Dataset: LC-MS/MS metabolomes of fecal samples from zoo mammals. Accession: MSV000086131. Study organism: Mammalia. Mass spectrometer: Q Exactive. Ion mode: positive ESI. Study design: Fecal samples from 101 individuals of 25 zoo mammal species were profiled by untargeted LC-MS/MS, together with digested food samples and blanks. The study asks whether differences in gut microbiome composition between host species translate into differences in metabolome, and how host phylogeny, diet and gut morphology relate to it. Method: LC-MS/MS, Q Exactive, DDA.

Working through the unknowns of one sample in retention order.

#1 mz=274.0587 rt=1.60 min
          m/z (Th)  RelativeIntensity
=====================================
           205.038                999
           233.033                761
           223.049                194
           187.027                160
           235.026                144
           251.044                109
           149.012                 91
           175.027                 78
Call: Tentative formulas, best first: C7H18NO6P2+ (score 0.10, explains 48%).

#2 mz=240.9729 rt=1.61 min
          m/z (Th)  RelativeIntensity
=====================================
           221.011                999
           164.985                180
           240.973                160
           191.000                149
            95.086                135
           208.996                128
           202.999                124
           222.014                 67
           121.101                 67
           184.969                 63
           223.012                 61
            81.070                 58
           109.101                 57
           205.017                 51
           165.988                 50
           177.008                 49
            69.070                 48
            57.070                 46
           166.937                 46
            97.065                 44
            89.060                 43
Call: Unknown.

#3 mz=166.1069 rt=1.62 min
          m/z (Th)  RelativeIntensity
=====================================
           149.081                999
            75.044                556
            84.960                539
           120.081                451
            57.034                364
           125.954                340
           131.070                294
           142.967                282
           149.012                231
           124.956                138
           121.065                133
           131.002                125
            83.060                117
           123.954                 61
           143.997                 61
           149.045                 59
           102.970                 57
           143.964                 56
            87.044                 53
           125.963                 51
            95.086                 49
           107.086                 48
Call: Composition C6H16NO4+; not identified further.
